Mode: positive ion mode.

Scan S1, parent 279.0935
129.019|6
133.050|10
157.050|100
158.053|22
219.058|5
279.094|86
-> Best ion formula, uncertain: C18H16OP+. Some main peaks are unassigned, so the spectrum may be mixed. RT = 0.0 min

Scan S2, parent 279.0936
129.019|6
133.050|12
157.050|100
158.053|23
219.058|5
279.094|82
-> Best ion formula, uncertain: C18H16OP+. Some main peaks are unassigned, so the spectrum may be mixed. RT = 0.8 min

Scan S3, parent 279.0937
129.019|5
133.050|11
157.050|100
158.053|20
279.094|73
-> Best ion formula, uncertain: C18H16OP+. Some main peaks are unassigned, so the spectrum may be mixed. RT = 1.2 min

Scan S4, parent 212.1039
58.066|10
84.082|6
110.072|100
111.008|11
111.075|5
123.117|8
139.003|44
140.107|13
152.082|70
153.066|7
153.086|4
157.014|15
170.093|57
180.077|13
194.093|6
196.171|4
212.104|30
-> [M+H]+ of C9H13N3O3, probably methyl (2S)-2-acetamido-3-(1H-imidazol-5-yl)propanoate, COC(=O)C(Cc1cnc[nH]1)NC(C)=O. Estimated probability 0.74. RT = 1.5 min.
Possible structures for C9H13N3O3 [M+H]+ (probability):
- methyl (2S)-2-acetamido-3-(1H-imidazol-5-yl)propanoate, COC(=O)C(Cc1cnc[nH]1)NC(C)=O: 0.74
- none of these: 0.26

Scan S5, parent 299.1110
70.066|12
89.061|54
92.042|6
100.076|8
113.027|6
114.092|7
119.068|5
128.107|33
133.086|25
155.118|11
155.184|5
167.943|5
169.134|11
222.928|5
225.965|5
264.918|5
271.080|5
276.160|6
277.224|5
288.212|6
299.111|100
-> By mass alone: 133.086 C6H13O3+, 128.107 C7H14NO+, 114.092 C6H12NO+, 100.076 C5H10NO+. Often a marker: 133.086 (polyethylene glycol unit); isomers are possible. RT = 1.5 min

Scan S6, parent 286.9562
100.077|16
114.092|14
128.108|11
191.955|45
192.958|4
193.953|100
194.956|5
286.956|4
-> Not annotated. RT = 1.5 min

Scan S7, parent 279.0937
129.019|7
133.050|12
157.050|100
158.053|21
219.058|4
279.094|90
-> Best ion formula, uncertain: C18H16OP+. Some main peaks are unassigned, so the spectrum may be mixed. RT = 1.5 min

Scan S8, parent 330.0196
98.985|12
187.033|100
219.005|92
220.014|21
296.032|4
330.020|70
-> Best ion formula, uncertain: C15H12N3S3+. Estimated probability 0.66. RT = 1.5 min

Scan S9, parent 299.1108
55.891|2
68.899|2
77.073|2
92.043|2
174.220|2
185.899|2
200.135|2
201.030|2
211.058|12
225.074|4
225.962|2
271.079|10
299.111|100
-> [M+Na]+ of C12H20O7, probably Triethyl citrate, CCOC(=O)CC(O)(CC(=O)OCC)C(=O)OCC. This scan alone may not settle the call. Estimated probability 0.85. RT = 1.8 min.
Possible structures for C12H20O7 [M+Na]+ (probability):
- Triethyl citrate, CCOC(=O)CC(O)(CC(=O)OCC)C(=O)OCC: 0.85
- none of these: 0.15

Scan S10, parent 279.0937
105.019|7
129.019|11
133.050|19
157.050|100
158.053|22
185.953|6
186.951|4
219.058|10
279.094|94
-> Best ion formula, uncertain: C18H16OP+. Some main peaks are unassigned, so the spectrum may be mixed. RT = 2.2 min

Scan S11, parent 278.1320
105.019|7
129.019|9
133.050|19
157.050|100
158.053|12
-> [M+H]+ of C12H20O7, probably Triethyl citrate, CCOC(=O)CC(O)(CC(=O)OCC)C(=O)OCC. The selected precursor is its M+1 isotope peak. Estimated probability 0.78. RT = 2.2 min

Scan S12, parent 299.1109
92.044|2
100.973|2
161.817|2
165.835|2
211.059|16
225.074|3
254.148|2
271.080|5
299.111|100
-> [M+Na]+ of C12H20O7, probably Triethyl citrate, CCOC(=O)CC(O)(CC(=O)OCC)C(=O)OCC. Class: Carboxylic acids and derivatives. Estimated probability 0.89. RT = 2.2 min.
Possible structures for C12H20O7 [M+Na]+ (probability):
- Triethyl citrate, CCOC(=O)CC(O)(CC(=O)OCC)C(=O)OCC: 0.89
- none of these: 0.11

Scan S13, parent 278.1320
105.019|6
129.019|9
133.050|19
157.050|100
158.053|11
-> [M+H]+ of C12H20O7, probably Triethyl citrate, CCOC(=O)CC(O)(CC(=O)OCC)C(=O)OCC. The selected precursor is its M+1 isotope peak. Estimated probability 0.78. RT = 2.7 min

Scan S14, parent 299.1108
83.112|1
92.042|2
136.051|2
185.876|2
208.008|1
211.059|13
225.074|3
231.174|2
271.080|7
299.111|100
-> [M+Na]+ of C12H20O7, probably Triethyl citrate, CCOC(=O)CC(O)(CC(=O)OCC)C(=O)OCC. Estimated probability 0.90. RT = 3.1 min.
Possible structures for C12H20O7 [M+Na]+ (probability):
- Triethyl citrate, CCOC(=O)CC(O)(CC(=O)OCC)C(=O)OCC: 0.90
- none of these: 0.10

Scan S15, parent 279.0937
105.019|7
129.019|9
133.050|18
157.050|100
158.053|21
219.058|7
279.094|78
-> Best ion formula, uncertain: C18H16OP+. Some main peaks are unassigned, so the spectrum may be mixed. RT = 3.6 min

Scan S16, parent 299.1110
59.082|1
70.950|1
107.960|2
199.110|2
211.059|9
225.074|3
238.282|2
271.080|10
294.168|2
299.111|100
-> [M+Na]+ of C12H20O7, probably Triethyl citrate, CCOC(=O)CC(O)(CC(=O)OCC)C(=O)OCC. Estimated probability 0.89. RT = 3.6 min.
Possible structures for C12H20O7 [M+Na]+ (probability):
- Triethyl citrate, CCOC(=O)CC(O)(CC(=O)OCC)C(=O)OCC: 0.89
- none of these: 0.11

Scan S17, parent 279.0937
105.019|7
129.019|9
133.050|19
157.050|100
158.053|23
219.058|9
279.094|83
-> Best ion formula, uncertain: C18H16OP+. Some main peaks are unassigned, so the spectrum may be mixed. RT = 4.3 min

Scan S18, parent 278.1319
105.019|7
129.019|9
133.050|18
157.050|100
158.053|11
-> [M+H]+ of C12H20O7; best candidate, uncertain: Triethyl citrate, CCOC(=O)CC(O)(CC(=O)OCC)C(=O)OCC. The selected precursor is its M+1 isotope peak. Estimated probability 0.68. RT = 4.5 min

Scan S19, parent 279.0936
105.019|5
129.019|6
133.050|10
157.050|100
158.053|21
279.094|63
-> Best ion formula, uncertain: C18H16OP+. Some main peaks are unassigned, so the spectrum may be mixed. RT = 4.6 min

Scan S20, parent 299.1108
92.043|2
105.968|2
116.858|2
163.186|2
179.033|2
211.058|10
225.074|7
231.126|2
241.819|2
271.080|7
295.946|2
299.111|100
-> [M+Na]+ of C12H20O7, probably Triethyl citrate, CCOC(=O)CC(O)(CC(=O)OCC)C(=O)OCC. Class: Carboxylic acids and derivatives. Estimated probability 0.88. RT = 5.3 min.
Possible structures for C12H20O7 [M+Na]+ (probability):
- Triethyl citrate, CCOC(=O)CC(O)(CC(=O)OCC)C(=O)OCC: 0.88
- none of these: 0.12

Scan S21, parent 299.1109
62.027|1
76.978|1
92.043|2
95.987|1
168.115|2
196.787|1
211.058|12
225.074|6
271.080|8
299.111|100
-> [M+Na]+ of C12H20O7, probably Triethyl citrate, CCOC(=O)CC(O)(CC(=O)OCC)C(=O)OCC. Class: Carboxylic acids and derivatives. Estimated probability 0.90. RT = 5.6 min.
Possible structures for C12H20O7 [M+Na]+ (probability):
- Triethyl citrate, CCOC(=O)CC(O)(CC(=O)OCC)C(=O)OCC: 0.90
- none of these: 0.10

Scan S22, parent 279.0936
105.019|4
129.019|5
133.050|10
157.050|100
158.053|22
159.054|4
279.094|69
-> Best ion formula, uncertain: C18H16OP+. Some main peaks are unassigned, so the spectrum may be mixed. RT = 6.2 min

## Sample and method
Species: Homo sapiens
Instrument: Q Exactive
Run details: material: cultured cells; treatment: Propionate; time: 24 h
Dataset: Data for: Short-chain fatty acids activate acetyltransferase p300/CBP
